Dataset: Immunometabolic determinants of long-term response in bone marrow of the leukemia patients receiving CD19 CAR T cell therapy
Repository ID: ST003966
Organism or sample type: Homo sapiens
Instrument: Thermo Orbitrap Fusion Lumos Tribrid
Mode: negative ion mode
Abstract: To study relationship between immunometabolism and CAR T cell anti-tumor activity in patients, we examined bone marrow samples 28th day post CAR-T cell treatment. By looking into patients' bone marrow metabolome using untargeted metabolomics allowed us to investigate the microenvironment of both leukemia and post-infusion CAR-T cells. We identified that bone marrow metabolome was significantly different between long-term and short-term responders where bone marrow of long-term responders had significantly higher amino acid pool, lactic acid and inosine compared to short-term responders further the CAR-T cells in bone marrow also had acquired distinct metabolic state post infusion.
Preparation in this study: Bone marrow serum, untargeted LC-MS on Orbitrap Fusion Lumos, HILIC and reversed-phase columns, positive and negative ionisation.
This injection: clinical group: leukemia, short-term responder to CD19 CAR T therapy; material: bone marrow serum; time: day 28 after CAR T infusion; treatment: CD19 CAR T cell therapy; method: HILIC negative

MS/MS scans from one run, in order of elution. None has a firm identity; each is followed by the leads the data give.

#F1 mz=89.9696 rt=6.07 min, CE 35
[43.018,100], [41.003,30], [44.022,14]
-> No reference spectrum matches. No confident formula.

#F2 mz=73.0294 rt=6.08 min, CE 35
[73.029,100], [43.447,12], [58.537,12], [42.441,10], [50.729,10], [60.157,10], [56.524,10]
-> Ion formula probably C3H5O2-. A better scan would help confirm this. The spectrum may be mixed.

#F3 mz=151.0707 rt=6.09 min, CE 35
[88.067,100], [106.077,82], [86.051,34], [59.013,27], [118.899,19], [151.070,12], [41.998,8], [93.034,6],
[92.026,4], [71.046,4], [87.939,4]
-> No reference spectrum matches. No confident formula. By mass alone: 59.013 C2H3O2-.

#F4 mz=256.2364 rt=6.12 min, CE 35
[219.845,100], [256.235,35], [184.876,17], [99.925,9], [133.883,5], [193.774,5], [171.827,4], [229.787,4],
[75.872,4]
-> Ion formula probably C16H31O2-. What was isolated is the M+1 isotope of that ion. The spectrum may be mixed.

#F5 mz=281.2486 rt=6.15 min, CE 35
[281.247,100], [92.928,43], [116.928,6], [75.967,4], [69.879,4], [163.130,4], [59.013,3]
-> Ion formula probably C18H33O2-.

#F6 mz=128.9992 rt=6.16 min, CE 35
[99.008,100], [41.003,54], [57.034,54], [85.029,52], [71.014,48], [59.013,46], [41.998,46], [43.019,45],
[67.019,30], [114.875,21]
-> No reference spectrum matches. No confident formula. By mass alone: 67.019 C4H3O-, 57.034 C3H5O-, 43.019 C2H3O-, 41.003 C2HO-.

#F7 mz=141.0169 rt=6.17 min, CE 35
[59.013,100] C2H3O2- (loss of C2H3NaO2)
-> Ion formula probably C4H6NaO4-. Another ion of the same compound would help confirm this. (p = 0.81)

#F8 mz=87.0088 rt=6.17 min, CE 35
[87.008,100] precursor, [41.003,95] C2HO- (loss of CH2O2), [43.018,66] C2H3O- (loss of CO2), [71.559,18], [48.206,17], [43.544,16], [81.567,15]
-> Ion formula C3H3O3-; adduct and structure open. (p = 1.00)
